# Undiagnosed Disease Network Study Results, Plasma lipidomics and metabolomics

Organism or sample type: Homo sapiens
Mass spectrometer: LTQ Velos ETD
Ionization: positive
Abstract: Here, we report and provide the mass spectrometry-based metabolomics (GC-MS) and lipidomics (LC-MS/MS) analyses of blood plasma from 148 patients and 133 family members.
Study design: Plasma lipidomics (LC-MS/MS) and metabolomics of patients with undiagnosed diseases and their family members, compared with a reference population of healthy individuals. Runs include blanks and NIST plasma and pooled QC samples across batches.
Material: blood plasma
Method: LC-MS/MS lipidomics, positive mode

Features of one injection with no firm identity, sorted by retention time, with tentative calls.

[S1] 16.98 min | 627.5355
strong (>30%): 627.536 [precursor] 341.306 [C21H41O3+]
medium (5-30%): 395.317 [C24H43O4+] 203.180 [C15H23+] 147.117 [C11H15+] 133.102 [C10H13+] 123.117 [C9H15+] 119.086 [C9H11+] 109.101 [C8H13+] 105.070 [C8H9+] 97.101 [C7H13+] 95.086 [C7H11+] 93.070 [C7H9+] 91.054 [C7H7+]
Best ion formula, uncertain: C41H71O4+.

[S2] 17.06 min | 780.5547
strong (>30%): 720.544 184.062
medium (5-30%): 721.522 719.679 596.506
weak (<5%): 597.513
Ion formula C44H79NO8P+; adduct and structure open. A better scan would help confirm this.

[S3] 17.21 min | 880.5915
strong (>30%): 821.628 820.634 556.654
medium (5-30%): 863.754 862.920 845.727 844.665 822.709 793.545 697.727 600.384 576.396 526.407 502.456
Best ion formula, uncertain: C45H87NO13P+.

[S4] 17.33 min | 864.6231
strong (>30%): 806.618 [C44H88NO9S+ (loss of C2H2O2)]
medium (5-30%): 808.419 805.528 804.568 [C43H82NO10S+ (loss of C3H8O)] 679.655 524.385
weak (<5%): 847.689 846.981 779.622 681.465 608.366 604.638 526.407 525.346
Best ion formula, uncertain: C46H90NO11S+. A better scan would help confirm this.

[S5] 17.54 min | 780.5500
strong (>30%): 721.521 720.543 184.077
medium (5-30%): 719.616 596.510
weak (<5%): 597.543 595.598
Best ion formula, uncertain: C44H79NO8P+.

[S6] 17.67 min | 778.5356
strong (>30%): 595.471 573.489 146.982 [C2H5NaO4P+]
medium (5-30%): 778.537 [precursor] 719.464 [C39H69NaO8P+ (loss of C3H9N)] 463.223 [C23H37NaO6P+] 184.074
weak (<5%): 441.239
Best ion formula, uncertain: C42H78NNaO8P+. Likely class: Glycerophospholipids.

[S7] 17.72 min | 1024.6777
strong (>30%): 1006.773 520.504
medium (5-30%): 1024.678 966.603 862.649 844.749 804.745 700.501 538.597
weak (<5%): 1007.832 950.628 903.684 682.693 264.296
Best ion formula, uncertain: C52H98NO18+. Much of the strong signal is not assigned to this ion.

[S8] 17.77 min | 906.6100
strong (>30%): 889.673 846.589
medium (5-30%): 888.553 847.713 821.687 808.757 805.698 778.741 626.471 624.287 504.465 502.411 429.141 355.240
Best ion formula, uncertain: C47H89NO13P+. This ion alone may not settle the call.

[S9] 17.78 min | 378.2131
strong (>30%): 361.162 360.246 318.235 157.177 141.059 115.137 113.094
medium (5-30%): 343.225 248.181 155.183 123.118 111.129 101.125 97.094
No formula scored well. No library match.

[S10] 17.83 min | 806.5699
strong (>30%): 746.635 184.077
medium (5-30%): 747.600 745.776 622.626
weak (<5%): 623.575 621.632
Best ion formula, uncertain: C46H81NO8P+. A better scan would help confirm this.

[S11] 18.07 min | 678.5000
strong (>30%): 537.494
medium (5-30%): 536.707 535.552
Best ion formula, uncertain: C36H71NO8P+. The selected precursor is its M+2 isotope peak.

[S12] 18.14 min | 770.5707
strong (>30%): 646.487 645.469 184.051 [C12H8O2+•]
Best ion formula, uncertain: C43H81NO8P+. Likely class: Glycerophospholipids. A better scan would help confirm this.

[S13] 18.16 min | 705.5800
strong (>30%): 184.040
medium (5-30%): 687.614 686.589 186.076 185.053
Best ion formula, uncertain: C40H82O7P+. A better scan would help confirm this. Much of the strong signal is not assigned to this ion.

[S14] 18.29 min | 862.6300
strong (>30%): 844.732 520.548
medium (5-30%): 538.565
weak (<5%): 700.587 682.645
Ion formula C46H88NO13+; adduct and structure open. A better scan would help confirm this. Much of the strong signal is not assigned to this ion.

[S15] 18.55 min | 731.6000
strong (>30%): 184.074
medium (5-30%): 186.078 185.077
Tentatively the lipid SM 36:2;O2 (C41H81N2O6P, [M+H]+). The selected precursor is its M+2 isotope peak.

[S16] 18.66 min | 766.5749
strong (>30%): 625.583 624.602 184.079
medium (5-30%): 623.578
Best ion formula, uncertain: C44H81NO7P+. Much of the strong signal is not assigned to this ion.

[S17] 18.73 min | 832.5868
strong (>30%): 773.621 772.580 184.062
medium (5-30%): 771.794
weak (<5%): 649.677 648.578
Best ion formula, uncertain: C48H83NO8P+. Much of the strong signal is not assigned to this ion.

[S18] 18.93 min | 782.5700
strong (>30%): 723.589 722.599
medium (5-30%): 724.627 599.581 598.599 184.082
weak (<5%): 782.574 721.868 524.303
Best ion formula, uncertain: C44H81NO8P+.

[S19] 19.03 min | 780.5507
strong (>30%): 597.486 575.505 146.982 [C2H5NaO4P+]
medium (5-30%): 780.552 [precursor] 721.479 [C39H71NaO8P+ (loss of C3H9N)] 184.073
weak (<5%): 756.901 687.379 488.492 465.235 201.180 186.891 162.864 141.038
Likely formula C42H80NO8P ([M+Na]+, ion C42H80NNaO8P+). Likely class: Glycerophospholipids.

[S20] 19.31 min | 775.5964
strong (>30%): 592.531 [C37H70NO4+] 570.549 146.982
medium (5-30%): 775.599 [precursor] 717.529 716.524 [C39H75NO8P+ (loss of C3H9N)] 593.535 571.553 474.299 [C24H45NO6P+]
weak (<5%): 427.224 272.297 225.222 184.074
Best ion formula, uncertain: C42H84N2O8P+. A better scan would help confirm this.

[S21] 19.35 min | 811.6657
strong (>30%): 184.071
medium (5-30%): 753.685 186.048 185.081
Best ion formula, uncertain: C47H92N2O6P+. A better scan would help confirm this. Much of the strong signal is not assigned to this ion.

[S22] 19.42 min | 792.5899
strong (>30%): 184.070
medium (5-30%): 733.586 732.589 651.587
Best ion formula, uncertain: C46H83NO7P+.

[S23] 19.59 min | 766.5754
strong (>30%): 184.029 [C8H9O3P+•]
medium (5-30%): 625.542 526.319
weak (<5%): 480.370
Probably PC 36:3, C44H82NO8P, as [M+H-H2O]+.

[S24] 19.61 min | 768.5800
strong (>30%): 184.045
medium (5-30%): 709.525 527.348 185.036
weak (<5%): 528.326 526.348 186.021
Best ion formula, uncertain: C44H81NO7P+. The selected precursor is its M+2 isotope peak.

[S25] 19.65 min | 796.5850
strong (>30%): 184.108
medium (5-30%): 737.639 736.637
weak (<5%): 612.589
Best ion formula, uncertain: C45H83NO8P+.

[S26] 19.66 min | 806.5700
strong (>30%): 747.496 [C41H73NaO8P+ (loss of C3H9N)] 623.503 146.982 [C2H5NaO4P+]
medium (5-30%): 806.570 [precursor] 601.521 [C39H69O4+] 184.074
Probably PC 36:3, C44H82NO8P, as [M+Na]+.

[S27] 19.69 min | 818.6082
strong (>30%): 759.567 [C46H80O6P+ (loss of C2H5NO)] 184.061 [C8H10NO4+]
medium (5-30%): 635.579 [C44H75O2+]
Likely formula C48H84NO7P ([M+H]+, ion C48H85NO7P+). A better scan would help confirm this.

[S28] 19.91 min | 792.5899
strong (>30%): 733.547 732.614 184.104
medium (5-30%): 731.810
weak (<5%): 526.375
Best ion formula, uncertain: C46H83NO7P+. A better scan would help confirm this.

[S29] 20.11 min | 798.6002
strong (>30%): 184.043
medium (5-30%): 755.549 674.680 673.588 [C40H82O5P+] 186.066 185.049
weak (<5%): 754.586 739.548 657.579
Best ion formula, uncertain: C45H85NO8P+. A better scan would help confirm this.
